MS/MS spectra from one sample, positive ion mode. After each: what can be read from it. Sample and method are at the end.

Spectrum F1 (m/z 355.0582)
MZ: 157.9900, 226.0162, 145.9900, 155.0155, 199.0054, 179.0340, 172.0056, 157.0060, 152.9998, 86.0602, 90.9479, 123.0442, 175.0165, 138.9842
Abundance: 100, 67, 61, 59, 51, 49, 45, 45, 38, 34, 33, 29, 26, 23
Ion formula probably C12H16N2NaO7S+. This scan alone may not settle the call. CE 60.
Peak assignments: 199.0054: C8H7O4S+ (C4H9N2NaO3 lost); 179.0340: C9H7O4+ (C3H9N2NaO3S lost); 172.0056: C6H6NO3S+ (C6H10NNaO4 lost); 157.9900: C5H4NO3S+ (C7H12NNaO4 lost); 155.0155: C7H7O2S+; 152.9998: C7H5O2S+; 145.9900: C4H4NO3S+; 123.0442: C7H7O2+; 86.0602: C4H8NO+
Structure candidates for C12H16N2O7S [M+Na]+, most likely first: COC(=O)Cc1cn(C2OC(CO)C(O)C2O)c(=S)[nH]c1=O, p=0.23; none of these, p=0.77

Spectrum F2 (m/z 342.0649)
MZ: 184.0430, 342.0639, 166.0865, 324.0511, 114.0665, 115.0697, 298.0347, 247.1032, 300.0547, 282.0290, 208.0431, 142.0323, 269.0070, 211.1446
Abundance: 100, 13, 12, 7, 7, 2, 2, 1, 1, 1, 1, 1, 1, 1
Ion formula probably C14H16NO7S+. Class: Organooxygen compounds. CE 15.
Peak assignments: 342.0639: precursor; 184.0430: C8H10NO2S+ (C6H6O5 lost); 166.0865: C9H12NO2+ (C5H4O5S lost)

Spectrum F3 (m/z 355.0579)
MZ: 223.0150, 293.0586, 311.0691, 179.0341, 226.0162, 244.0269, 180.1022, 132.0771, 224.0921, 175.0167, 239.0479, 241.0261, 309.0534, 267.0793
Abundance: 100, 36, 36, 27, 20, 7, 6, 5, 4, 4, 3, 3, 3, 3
C12H16N2NaO7S+; most likely C12H16N2O7S as [M+Na]+. No structure assigned. This scan alone may not settle the call. CE 30.
Peak assignments: 244.0269: C9H10NO5S+ (C3H6NNaO2 lost); 224.0921: C11H14NO4+ (CH2NNaO3S lost); 223.0150: C7H8N2NaO3S+ (C5H8O4 lost); 180.1022: C10H14NO2+ (C2H2NNaO5S lost); 179.0341: C9H7O4+ (C3H9N2NaO3S lost)
Structure candidates for C12H16N2O7S [M+Na]+, most likely first: COC(=O)Cc1cn(C2OC(CO)C(O)C2O)c(=S)[nH]c1=O, p=0.27; none of these, p=0.73

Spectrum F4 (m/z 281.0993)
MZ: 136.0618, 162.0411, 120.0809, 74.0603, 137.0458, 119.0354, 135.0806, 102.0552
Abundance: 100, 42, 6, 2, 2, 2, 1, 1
Tentatively 3-hydroxy-2-(7H-purin-6-ylcarbamoylamino)butanoic acid, CC(O)C(NC(=O)Nc1ncnc2nc[nH]c12)C(=O)O (C10H12N6O4, [M+H]+). CE 40.
Peak assignments: 162.0411: C6H4N5O+ (C4H9NO3 lost); 136.0618: C5H6N5+ (C5H7NO4 lost)
Structure candidates for C10H12N6O4 [M+H]+, most likely first: 3-hydroxy-2-(7H-purin-6-ylcarbamoylamino)butanoic acid, CC(O)C(NC(=O)Nc1ncnc2nc[nH]c12)C(=O)O, p=0.66; none of these, p=0.34

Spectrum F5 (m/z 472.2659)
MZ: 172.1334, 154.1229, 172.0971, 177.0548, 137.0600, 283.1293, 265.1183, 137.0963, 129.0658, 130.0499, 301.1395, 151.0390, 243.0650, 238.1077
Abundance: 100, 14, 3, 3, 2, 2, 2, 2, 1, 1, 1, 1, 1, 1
Formula candidates: C22H38N3O8+ (score 0.62, explains 100%). If right, neutral C22H37N3O8, [M+H]+. Under C22H38N3O8+: fragment formulas: 172.1334 C9H18NO2+, 154.1229 C9H16NO+. CE 30.

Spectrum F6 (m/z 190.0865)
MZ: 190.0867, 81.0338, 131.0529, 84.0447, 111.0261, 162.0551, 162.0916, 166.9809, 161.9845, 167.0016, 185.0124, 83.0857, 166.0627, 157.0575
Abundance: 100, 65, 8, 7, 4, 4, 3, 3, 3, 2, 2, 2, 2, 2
Ion formula probably C11H12NO2+. CE 20.
Peak assignments: 190.0867: precursor; 162.0916: C10H12NO+ (CO lost); 162.0551: C9H8NO2+ (C2H4 lost); 84.0447: C4H6NO+ (C7H6O lost); 81.0338: C5H5O+ (C6H7NO lost)

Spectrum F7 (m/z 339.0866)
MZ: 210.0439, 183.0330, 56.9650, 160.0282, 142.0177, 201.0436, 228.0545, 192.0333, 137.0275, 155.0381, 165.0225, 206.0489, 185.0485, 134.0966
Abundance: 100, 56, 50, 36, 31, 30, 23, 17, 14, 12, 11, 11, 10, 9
Reads as calcium adduct ion (CaC13H19N2O6+). CE 60.

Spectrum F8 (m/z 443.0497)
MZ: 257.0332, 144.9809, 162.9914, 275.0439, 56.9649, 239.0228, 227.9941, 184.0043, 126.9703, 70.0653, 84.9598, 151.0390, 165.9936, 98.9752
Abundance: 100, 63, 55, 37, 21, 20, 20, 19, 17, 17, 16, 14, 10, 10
Likely metal adduct ion. CE 60.

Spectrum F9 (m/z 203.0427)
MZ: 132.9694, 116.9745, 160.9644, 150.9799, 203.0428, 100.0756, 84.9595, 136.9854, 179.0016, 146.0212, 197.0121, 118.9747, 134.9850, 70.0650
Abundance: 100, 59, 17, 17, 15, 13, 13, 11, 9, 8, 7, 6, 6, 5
Unassigned. CE 25.

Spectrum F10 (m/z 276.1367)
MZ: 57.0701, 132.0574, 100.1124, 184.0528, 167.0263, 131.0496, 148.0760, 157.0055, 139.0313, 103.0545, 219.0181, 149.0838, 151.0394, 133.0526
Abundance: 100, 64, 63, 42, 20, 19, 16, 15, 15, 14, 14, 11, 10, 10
Low-mass fragments fit 103.0545 C8H7+, 100.1124 C6H14N+, 57.0701 C4H9+. CE 40.

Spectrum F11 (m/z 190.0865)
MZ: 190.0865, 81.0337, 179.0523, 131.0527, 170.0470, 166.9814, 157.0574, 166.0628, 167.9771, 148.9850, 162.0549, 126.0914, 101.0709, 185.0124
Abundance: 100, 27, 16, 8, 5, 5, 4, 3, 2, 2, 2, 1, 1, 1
Ion formula probably C11H12NO2+. CE 10.

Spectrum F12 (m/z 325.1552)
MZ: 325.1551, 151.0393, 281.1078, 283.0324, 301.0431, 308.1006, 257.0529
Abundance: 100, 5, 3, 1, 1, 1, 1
Ion formula probably C19H21N2O3+. CE 25.
Peak assignments: 325.1551: precursor; 151.0393: C8H7O3+ (C11H14N2 lost)

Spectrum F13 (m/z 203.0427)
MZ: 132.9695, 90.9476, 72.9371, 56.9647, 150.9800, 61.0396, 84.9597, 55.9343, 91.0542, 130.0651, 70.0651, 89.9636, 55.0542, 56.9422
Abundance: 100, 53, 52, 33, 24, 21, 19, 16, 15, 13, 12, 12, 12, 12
Low-mass fragments fit 55.0542 C4H7+. CE 50.

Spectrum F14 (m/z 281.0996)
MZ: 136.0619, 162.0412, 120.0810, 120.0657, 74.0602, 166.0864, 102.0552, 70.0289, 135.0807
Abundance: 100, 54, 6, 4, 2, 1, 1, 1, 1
Tentatively 3-hydroxy-2-(7H-purin-6-ylcarbamoylamino)butanoic acid, CC(O)C(NC(=O)Nc1ncnc2nc[nH]c12)C(=O)O (C10H12N6O4, [M+H]+). CE 30.
Peak assignments: 162.0412: C6H4N5O+ (C4H9NO3 lost); 136.0619: C5H6N5+ (C5H7NO4 lost)
Structure candidates for C10H12N6O4 [M+H]+, most likely first: 3-hydroxy-2-(7H-purin-6-ylcarbamoylamino)butanoic acid, CC(O)C(NC(=O)Nc1ncnc2nc[nH]c12)C(=O)O, p=0.66; none of these, p=0.34

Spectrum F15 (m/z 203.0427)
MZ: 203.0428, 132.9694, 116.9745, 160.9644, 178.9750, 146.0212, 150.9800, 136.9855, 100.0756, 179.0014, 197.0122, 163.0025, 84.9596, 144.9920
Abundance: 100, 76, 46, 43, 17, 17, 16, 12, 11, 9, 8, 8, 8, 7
Unknown. CE 20.

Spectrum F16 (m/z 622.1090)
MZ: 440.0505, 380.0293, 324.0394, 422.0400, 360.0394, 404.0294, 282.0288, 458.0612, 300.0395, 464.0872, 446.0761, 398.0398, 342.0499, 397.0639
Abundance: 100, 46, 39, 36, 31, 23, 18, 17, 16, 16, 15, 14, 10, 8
Formula candidates: C23H30NO15P2+ (score 0.22, explains 98%). Losses from the precursor: C6H8O6 to 446.0761. CE 15.

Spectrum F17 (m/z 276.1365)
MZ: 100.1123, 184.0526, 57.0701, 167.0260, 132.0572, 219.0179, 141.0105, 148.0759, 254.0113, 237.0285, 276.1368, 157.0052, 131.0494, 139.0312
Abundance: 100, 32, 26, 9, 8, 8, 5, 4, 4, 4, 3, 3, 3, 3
Low-mass fragments fit 100.1123 C6H14N+, 57.0701 C4H9+. CE 30.

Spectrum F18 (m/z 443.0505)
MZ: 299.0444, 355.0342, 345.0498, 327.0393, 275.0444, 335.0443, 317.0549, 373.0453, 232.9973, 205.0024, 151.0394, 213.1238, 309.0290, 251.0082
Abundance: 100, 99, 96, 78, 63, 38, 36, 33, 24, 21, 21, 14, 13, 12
Likely metal adduct ion. This scan alone may not settle the call. CE 25.

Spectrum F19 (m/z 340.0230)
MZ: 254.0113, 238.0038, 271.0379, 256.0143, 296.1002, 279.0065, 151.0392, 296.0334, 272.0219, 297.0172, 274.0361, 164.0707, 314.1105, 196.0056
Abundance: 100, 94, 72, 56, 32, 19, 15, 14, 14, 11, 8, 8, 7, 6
Losses from the precursor: HNCO to 297.0172, CO2 to 296.0334. CE 25.

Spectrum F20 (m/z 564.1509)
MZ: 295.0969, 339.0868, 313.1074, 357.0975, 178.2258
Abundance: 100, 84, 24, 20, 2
Formula candidates: C29H26NO11+ (score 0.73, explains 96%). Under C29H26NO11+: main product ions: 357.0975 C19H17O7+, 339.0868 C19H15O6+, 313.1074 C18H17O5+, 295.0969 C18H15O4+. CE 30.

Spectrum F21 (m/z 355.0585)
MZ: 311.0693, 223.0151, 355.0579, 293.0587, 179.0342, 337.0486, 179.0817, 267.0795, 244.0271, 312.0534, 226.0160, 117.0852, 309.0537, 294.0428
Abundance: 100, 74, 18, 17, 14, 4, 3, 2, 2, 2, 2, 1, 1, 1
Ion formula probably C12H16N2NaO7S+. This ion alone may not settle the call. CE 20.

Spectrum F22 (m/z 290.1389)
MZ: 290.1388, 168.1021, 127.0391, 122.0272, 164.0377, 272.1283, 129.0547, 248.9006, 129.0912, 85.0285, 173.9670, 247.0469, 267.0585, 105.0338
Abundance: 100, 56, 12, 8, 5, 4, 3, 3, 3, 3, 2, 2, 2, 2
Tentatively Norcocaine, COC(=O)C1C2CCC(CC1OC(=O)c1ccccc1)N2 (C16H19NO4, [M+H]+). CE 20.
Peak assignments: 290.1388: precursor; 272.1283: C16H18NO3+ (H2O lost); 168.1021: C9H14NO2+ (C7H6O2 lost); 129.0912: C7H13O2+ (C9H7NO2 lost); 129.0547: C6H9O3+ (C10H11NO lost); 127.0391: C6H7O3+ (C10H13NO lost); 85.0285: C4H5O2+
Structure candidates for C16H19NO4 [M+H]+, most likely first: Norcocaine, COC(=O)C1C2CCC(CC1OC(=O)c1ccccc1)N2, p=0.56; Benzoylecgonine, CN1C2CCC1C(C(=O)O)C(OC(=O)c1ccccc1)C2, p=0.33; COC(=O)C1C2CNC(C2)CC1OC(=O)c1ccccc1, p=0.03; none of these, p=0.08

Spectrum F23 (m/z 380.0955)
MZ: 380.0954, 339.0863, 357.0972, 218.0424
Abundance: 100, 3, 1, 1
Composition C15H19NNaO9+; not identified further. This scan alone may not settle the call. CE 10.

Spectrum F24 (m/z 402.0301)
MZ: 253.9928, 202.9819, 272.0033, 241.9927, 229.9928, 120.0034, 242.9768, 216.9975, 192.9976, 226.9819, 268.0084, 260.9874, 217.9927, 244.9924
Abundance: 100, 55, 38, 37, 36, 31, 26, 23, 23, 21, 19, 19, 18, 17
Formula candidates: C14H17BrN3O6+ (score 0.60, explains 91%). If right, neutral C14H16BrN3O6, [M+H]+. Under C14H17BrN3O6+: peaks explained: 272.0033 C9H11BrN3O2+, 268.0084 C10H11BrN3O+, 260.9874 C8H10BrN2O3+, 253.9928 C9H9BrN3O+, 244.9924 C8H10BrN2O2+, 242.9768 C8H8BrN2O2+, 241.9927 C8H9BrN3O+, 229.9928 C7H9BrN3O+, 226.9819 C8H8BrN2O+, 217.9927 C6H9BrN3O+, 216.9975 C7H10BrN2O+, 202.9819 C6H8BrN2O+, 192.9976 C5H10BrN2O+. CE 60.

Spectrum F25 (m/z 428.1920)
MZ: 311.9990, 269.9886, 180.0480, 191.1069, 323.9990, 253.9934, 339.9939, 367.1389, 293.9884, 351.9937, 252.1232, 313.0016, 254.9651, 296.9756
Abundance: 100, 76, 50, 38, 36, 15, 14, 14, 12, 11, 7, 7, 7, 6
Ion formula probably C20H30NO9+. Much of the strong signal is not assigned to this ion. CE 30.

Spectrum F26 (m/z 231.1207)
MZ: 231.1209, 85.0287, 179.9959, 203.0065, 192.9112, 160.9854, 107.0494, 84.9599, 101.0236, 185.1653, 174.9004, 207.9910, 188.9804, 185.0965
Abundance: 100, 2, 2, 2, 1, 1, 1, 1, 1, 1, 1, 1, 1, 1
Unknown. CE 20.

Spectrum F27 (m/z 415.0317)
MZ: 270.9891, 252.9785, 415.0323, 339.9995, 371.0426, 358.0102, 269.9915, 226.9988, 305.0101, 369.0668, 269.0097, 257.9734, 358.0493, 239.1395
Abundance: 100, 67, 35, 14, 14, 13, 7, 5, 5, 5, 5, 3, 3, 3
Likely inorganic or metal-containing ion. This scan alone may not settle the call. CE 25.

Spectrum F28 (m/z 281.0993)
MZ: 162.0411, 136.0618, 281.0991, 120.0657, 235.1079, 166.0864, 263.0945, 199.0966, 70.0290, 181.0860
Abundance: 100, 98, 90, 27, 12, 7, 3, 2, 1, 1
Tentatively 3-hydroxy-2-(7H-purin-6-ylcarbamoylamino)butanoic acid, CC(O)C(NC(=O)Nc1ncnc2nc[nH]c12)C(=O)O (C10H12N6O4, [M+H]+). CE 15.
Peak assignments: 281.0991: precursor; 162.0411: C6H4N5O+ (C4H9NO3 lost); 136.0618: C5H6N5+ (C5H7NO4 lost); 120.0657: C4H10NO3+ (C6H3N5O lost)
Structure candidates for C10H12N6O4 [M+H]+, most likely first: 3-hydroxy-2-(7H-purin-6-ylcarbamoylamino)butanoic acid, CC(O)C(NC(=O)Nc1ncnc2nc[nH]c12)C(=O)O, p=0.66; none of these, p=0.34

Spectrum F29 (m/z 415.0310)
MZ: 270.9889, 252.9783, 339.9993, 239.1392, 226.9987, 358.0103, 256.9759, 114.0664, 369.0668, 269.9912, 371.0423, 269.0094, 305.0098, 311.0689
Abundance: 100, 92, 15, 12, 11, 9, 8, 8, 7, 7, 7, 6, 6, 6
Likely inorganic or metal-containing ion. This scan alone may not settle the call. CE 30.

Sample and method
Species named by the depositors: Homo sapiens
Title: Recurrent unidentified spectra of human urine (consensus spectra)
